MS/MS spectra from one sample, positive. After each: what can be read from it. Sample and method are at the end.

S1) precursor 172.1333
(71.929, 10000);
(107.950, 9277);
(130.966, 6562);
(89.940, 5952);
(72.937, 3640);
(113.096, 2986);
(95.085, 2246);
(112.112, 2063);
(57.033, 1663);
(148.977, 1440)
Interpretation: Tentative composition C9H18NO2+. The call may need more than this one scan. Some main peaks are unassigned, so the spectrum may be mixed. tR 2.1 min.

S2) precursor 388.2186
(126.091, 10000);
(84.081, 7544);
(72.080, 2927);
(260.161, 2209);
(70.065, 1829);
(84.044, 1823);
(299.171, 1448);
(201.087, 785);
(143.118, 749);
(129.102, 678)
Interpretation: By mass alone: 143.118 C7H15N2O+, 129.102 C6H13N2O+, 126.091 C7H12NO+, 84.081 C5H10N+, 84.044 C4H6NO+, 72.080 C4H10N+, 70.065 C4H8N+. Formula: undetermined. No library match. tR 1.5 min.

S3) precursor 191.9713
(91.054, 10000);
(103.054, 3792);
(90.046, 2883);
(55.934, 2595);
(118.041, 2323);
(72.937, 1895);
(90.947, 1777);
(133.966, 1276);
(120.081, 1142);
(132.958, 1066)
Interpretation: Formula: undetermined. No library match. tR 1.5 min.

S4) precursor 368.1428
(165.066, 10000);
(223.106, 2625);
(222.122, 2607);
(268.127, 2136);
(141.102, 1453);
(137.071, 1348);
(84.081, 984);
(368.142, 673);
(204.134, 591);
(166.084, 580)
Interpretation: Likely formula C14H23N3O7 ([M+Na]+, ion C14H23N3NaO7+). This ion alone may not settle the call. Estimated probability 0.87. tR 1.6 min.
Fragment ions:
  368.142 = C14H23N3NaO7+ (precursor)
  268.127 = C10H19N3NaO4+
  223.106 = C9H16N2NaO3+
  222.122 = C9H17N3NaO2+
  204.134 = C8H18N3O3+
  166.084 = C7H13NNaO2+
  165.066 = C8H9N2O2+
  141.102 = C7H13N2O+
  137.071 = C7H9N2O+
  84.081 = C5H10N+

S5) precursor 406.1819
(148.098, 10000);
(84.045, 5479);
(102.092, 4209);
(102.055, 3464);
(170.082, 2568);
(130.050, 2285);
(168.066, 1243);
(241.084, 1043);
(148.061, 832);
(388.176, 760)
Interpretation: Likely formula C16H27N3O9 ([M+H]+, ion C16H28N3O9+). Estimated probability 1.00. tR 1.8 min.
Fragment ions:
  241.084 = C13H11N3O2+•
  168.066 = C8H10NO3+
  148.061 = C5H10NO4+
  130.050 = C5H8NO3+
  102.092 = C5H12NO+
  102.055 = C4H8NO2+
  84.045 = C4H6NO+

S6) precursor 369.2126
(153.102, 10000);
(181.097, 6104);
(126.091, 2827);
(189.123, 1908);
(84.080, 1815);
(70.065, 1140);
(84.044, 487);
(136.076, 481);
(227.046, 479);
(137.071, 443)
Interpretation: By mass alone: 153.102 C8H13N2O+, 126.091 C7H12NO+, 84.080 C5H10N+, 70.065 C4H8N+. Tentative formulas, best first: C17H29N4O5+ 0.14. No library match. tR 1.3 min.

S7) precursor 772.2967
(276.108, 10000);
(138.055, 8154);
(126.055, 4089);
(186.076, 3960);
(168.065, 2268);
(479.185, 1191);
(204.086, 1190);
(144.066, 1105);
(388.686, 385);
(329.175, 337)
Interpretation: Likely formula C30H49N3O20 ([M+H]+, ion C30H50N3O20+). Estimated probability 0.85. tR 1.5 min.
Fragment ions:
  479.185 = C19H31N2O12+
  276.108 = C11H18NO7+
  204.086 = C8H14NO5+
  186.076 = C8H12NO4+
  168.065 = C8H10NO3+
  144.066 = C6H10NO3+
  138.055 = C7H8NO2+
  126.055 = C6H8NO2+
Structure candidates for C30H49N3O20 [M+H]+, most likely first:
  CC(=O)NC1C(OC2C(CO)OC(O)C(NC(C)=O)C2OC(C)C(=O)O)OC(CO)C(OC2OC(CO)C(O)C(OC(C)C(=O)O)C2NC(C)=O)C1O (0.47)
  CC(=O)NC1C(OC2C(CO)OC(OC3C(CO)OC(O)C(NC(C)=O)C3OC(C)C(=O)O)C(NC(C)=O)C2OC(C)C(=O)O)OC(CO)C(O)C1O (in silico) (0.04)
  none of these (0.49)

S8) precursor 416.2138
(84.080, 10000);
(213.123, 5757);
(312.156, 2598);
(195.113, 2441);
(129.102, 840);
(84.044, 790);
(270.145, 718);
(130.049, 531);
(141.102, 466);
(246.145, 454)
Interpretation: Tentative composition C17H30N5O7+. Estimated probability 0.58. tR 1.4 min.
Fragment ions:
  270.145 = C12H20N3O4+
  213.123 = C10H17N2O3+
  195.113 = C10H15N2O2+
  141.102 = C7H13N2O+
  130.049 = C5H8NO3+
  129.102 = C6H13N2O+
  84.080 = C5H10N+
  84.044 = C4H6NO+

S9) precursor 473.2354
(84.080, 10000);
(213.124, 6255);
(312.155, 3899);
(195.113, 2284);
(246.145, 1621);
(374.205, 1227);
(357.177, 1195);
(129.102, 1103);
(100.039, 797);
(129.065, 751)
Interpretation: By mass alone: 129.102 C6H13N2O+, 129.065 C5H9N2O2+, 100.039 C4H6NO2+, 84.080 C5H10N+. Formula: undetermined. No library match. tR 1.5 min.

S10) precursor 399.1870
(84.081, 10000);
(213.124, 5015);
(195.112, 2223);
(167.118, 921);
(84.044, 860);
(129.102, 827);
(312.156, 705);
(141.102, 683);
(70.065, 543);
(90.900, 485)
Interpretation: Tentative composition C17H27N4O7+. This ion alone may not settle the call. Estimated probability 0.55. tR 1.5 min.
Fragment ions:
  213.124 = C10H17N2O3+
  195.112 = C10H15N2O2+
  167.118 = C9H15N2O+
  141.102 = C7H13N2O+
  129.102 = C6H13N2O+
  84.081 = C5H10N+
  84.044 = C4H6NO+
  70.065 = C4H8N+

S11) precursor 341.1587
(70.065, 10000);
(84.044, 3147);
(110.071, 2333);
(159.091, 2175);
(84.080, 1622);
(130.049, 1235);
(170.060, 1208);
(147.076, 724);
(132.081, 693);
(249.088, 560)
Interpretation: Tentative formulas, best first: C11H26N4O6P+ 0.62. The first would be C11H25N4O6P as [M+H]+. Under C11H26N4O6P+: main product ions: 159.091 C10H11N2+, 147.076 C5H11N2O3+, 132.081 C9H10N+, 130.049 C5H8NO3+, 110.071 C5H8N3+, 84.080 C5H10N+, 84.044 C4H6NO+, 70.065 C4H8N+. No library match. tR 2.0 min.

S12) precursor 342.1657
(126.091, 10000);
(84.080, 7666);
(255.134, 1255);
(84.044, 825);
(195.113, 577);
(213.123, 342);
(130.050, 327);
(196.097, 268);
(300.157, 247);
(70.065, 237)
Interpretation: Tentative composition C15H24N3O6+. Estimated probability 0.65. tR 1.7 min.
Fragment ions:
  255.134 = C12H19N2O4+ (C3H5NO2 lost)
  195.113 = C10H15N2O2+
  126.091 = C7H12NO+
  84.080 = C5H10N+
  84.044 = C4H6NO+

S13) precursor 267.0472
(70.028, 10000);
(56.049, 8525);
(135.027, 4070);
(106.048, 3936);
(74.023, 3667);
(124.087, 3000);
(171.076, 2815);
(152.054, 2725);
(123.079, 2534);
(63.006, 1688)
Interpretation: By mass alone: 74.023 C2H4NO2+, 70.028 C3H4NO+, 56.049 C3H6N+. Formula: undetermined. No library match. tR 1.4 min.

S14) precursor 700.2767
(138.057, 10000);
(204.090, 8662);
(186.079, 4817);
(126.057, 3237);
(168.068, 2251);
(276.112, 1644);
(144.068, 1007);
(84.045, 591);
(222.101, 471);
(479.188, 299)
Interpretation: Composition C27H46N3O18+; not identified further. Estimated probability 1.00. tR 1.3 min.
Fragment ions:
  276.112 = C17H14N3O+
  204.090 = C11H12N2O2+•
  186.079 = C11H10N2O+•
  168.068 = C11H8N2+•
  144.068 = C9H8N2+•
  84.045 = C4H6NO+

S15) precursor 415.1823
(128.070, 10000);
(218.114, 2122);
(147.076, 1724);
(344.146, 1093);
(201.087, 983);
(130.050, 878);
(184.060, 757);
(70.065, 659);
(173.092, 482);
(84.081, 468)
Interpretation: Tentative composition C17H27N4O8+. Estimated probability 0.51. tR 2.1 min.
Fragment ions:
  218.114 = C8H16N3O4+
  201.087 = C8H13N2O4+
  184.060 = C8H10NO4+
  173.092 = C7H13N2O3+
  147.076 = C5H11N2O3+
  130.050 = C5H8NO3+
  128.070 = C6H10NO2+
  84.081 = C5H10N+
  70.065 = C4H8N+

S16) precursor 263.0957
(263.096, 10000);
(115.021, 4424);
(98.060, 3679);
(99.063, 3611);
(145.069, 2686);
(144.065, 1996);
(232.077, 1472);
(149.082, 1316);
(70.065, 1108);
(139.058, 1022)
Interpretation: Tentative composition C10H16NO7+. The selected precursor is its M+1 isotope peak. tR 1.5 min.

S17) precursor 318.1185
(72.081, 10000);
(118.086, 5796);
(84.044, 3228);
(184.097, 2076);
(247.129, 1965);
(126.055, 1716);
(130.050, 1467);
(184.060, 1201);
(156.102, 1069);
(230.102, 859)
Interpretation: Tentative formulas, best first: C13H20NO8+ 0.84. Under C13H20NO8+: fragments: 230.102 C10H16NO5+, 184.097 C9H14NO3+, 184.060 C8H10NO4+, 156.102 C8H14NO2+. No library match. tR 1.9 min.

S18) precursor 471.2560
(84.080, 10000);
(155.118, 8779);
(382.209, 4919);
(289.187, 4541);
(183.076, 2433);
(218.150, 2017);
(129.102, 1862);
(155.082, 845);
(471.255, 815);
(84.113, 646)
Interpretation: By mass alone: 155.118 C8H15N2O+, 129.102 C6H13N2O+, 84.080 C5H10N+. Formula: undetermined. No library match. tR 1.4 min.

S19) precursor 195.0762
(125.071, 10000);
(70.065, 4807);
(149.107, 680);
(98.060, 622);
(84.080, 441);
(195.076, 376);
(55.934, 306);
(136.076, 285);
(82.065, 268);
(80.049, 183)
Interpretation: Tentatively O=C(O)CC1NC(=O)C2CCCN2C1=O or a related isomer (C9H12N2O4, [M+H-H2O]+). Estimated probability 0.59. tR 1.3 min.
Fragment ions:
  195.076 = C9H11N2O3+ (precursor)
  125.071 = C6H9N2O+ (C3H2O2 lost)
  98.060 = C5H8NO+ (C4H3NO2 lost)
  70.065 = C4H8N+
Structure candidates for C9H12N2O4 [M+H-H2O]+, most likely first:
  O=C(O)CC1NC(=O)C2CCCN2C1=O (0.59)
  none of these (0.41)

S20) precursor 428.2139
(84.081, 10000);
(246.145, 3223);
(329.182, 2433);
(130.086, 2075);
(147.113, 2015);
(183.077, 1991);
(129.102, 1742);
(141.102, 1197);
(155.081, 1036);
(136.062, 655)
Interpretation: By mass alone: 155.081 C7H11N2O2+, 147.113 C6H15N2O2+, 141.102 C7H13N2O+, 136.062 C5H6N5+, 130.086 C6H12NO2+, 129.102 C6H13N2O+, 84.081 C5H10N+. Tentative formulas, best first: C18H30N5O7+ 0.43. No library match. tR 1.7 min.

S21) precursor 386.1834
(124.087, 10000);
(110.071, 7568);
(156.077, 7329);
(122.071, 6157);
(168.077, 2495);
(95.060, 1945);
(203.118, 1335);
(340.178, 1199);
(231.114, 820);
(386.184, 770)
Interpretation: Tentative composition C19H24N5O4+. Estimated probability 0.83. tR 1.8 min.
Fragment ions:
  386.184 = C19H24N5O4+ (precursor)
  203.118 = C12H15N2O+
  168.077 = C7H10N3O2+
  156.077 = C6H10N3O2+
  124.087 = C6H10N3+
  122.071 = C6H8N3+
  110.071 = C5H8N3+
  95.060 = C5H7N2+

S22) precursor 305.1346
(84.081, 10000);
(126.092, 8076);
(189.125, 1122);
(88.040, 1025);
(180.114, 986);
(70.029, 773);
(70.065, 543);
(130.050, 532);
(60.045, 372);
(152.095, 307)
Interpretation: Likely formula C12H20N2O7 ([M+H]+, ion C12H21N2O7+). Estimated probability 0.89. tR 1.4 min.
Fragment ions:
  130.050 = C5H8NO3+
  126.092 = C7H12NO+
  88.040 = C3H6NO2+
  84.081 = C5H10N+
  70.065 = C4H8N+
  70.029 = C3H4NO+
Structure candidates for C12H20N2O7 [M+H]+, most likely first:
  CC(=O)NC(CCCCNC(CC(=O)O)C(=O)O)C(=O)O (0.28)
  none of these (0.72)

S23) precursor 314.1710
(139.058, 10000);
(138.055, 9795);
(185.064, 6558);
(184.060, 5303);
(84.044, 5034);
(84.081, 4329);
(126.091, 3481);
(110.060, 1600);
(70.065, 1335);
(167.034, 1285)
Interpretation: Tentative composition C14H24N3O5+. This ion alone may not settle the call. Estimated probability 0.57. tR 1.8 min.
Fragment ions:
  184.060 = C8H10NO4+
  167.034 = C8H7O4+
  138.055 = C7H8NO2+
  126.091 = C7H12NO+
  110.060 = C6H8NO+
  84.081 = C5H10N+
  84.044 = C4H6NO+
  70.065 = C4H8N+

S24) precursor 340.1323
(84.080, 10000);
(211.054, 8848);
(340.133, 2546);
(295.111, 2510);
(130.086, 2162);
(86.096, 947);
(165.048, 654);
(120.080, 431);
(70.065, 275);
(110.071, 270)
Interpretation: Losses from the precursor: CH3NO to 295.111. Tentative formulas, best first: C15H22N3O4S+ 0.75; C23H18NO2+ 0.14. The first would be C15H21N3O4S as [M+H]+. Under C15H22N3O4S+: fragments: 295.111 C14H19N2O3S+, 211.054 C9H11N2O2S+, 165.048 C8H9N2S+, 130.086 C6H12NO2+, 120.080 C8H10N+, 86.096 C5H12N+, 84.080 C5H10N+. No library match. tR 1.7 min.

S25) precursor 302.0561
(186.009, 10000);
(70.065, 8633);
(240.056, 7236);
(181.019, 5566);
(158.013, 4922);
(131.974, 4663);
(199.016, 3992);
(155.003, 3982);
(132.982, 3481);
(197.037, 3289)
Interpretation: By mass alone: 70.065 C4H8N+. Formula: undetermined. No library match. tR 1.7 min.

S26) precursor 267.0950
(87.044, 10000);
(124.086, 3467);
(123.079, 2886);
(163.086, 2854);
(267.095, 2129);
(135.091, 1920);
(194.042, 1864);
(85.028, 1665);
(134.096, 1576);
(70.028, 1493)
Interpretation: Tentative composition C10H16N2NaO5+. This ion alone may not settle the call. Estimated probability 0.70. tR 1.3 min.
Fragment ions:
  267.095 = C10H16N2NaO5+ (precursor)
  194.042 = C7H9NNaO4+ (C3H7NO lost)
  163.086 = C9H11N2O+
  135.091 = C8H11N2+
  134.096 = C9H12N+
  123.079 = C6H12NaO+
  87.044 = C4H7O2+
  85.028 = C4H5O2+
  70.028 = C3H4NO+

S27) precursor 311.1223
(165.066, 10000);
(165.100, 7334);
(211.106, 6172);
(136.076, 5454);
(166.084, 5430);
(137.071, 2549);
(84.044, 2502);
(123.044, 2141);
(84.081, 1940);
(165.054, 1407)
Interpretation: Likely formula C12H20N2O6 ([M+Na]+, ion C12H20N2NaO6+). Likely class: Carboxylic acids and derivatives. Estimated probability 0.89. tR 1.8 min.
Fragment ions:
  166.084 = C7H13NNaO2+
  165.100 = C7H14N2NaO+
  165.054 = C9H9O3+
  137.071 = C7H9N2O+
  136.076 = C8H10NO+
  123.044 = C7H7O2+
  84.081 = C5H10N+
  84.044 = C4H6NO+
Structure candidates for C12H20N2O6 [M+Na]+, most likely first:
  6-acetamido-2-(3-carboxypropanoylamino)hexanoic acid, CC(=O)NCCCCC(NC(=O)CCC(=O)O)C(=O)O (in silico) (0.19)
  none of these (0.81)

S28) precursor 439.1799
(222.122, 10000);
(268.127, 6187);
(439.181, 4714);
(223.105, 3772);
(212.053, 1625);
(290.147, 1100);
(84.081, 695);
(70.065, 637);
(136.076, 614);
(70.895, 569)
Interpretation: Tentative composition C17H28N4NaO8+. Estimated probability 0.51. tR 1.6 min.
Fragment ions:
  439.181 = C17H28N4NaO8+ (precursor)
  290.147 = C13H21N3NaO3+
  268.127 = C10H19N3NaO4+
  223.105 = C9H16N2NaO3+
  222.122 = C9H17N3NaO2+
  212.053 = C7H11NNaO5+
  84.081 = C5H10N+
  70.065 = C4H8N+

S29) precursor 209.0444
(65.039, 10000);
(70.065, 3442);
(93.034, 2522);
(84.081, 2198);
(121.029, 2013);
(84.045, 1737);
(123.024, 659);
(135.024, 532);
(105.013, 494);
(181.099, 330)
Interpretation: By mass alone: 93.034 C6H5O+, 65.039 C5H5+. Formula: undetermined. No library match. tR 1.5 min.

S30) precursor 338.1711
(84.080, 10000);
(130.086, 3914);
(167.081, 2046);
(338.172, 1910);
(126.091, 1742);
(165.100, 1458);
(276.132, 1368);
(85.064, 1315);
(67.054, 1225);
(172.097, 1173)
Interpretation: Tentative composition C16H24N3O5+. Estimated probability 0.72. tR 1.4 min.
Fragment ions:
  338.172 = C16H24N3O5+ (precursor)
  172.097 = C8H14NO3+
  167.081 = C8H11N2O2+
  130.086 = C6H12NO2+
  126.091 = C7H12NO+
  85.064 = C5H9O+
  84.080 = C5H10N+
  67.054 = C5H7+

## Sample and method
Sample origin: Amycolatopsis japonicum
Instrument: Orbitrap ID-X
Preparation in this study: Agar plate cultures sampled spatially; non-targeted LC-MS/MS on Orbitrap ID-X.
Setting: agar plate
Genotype: EDDS gene deletion mutant
Project: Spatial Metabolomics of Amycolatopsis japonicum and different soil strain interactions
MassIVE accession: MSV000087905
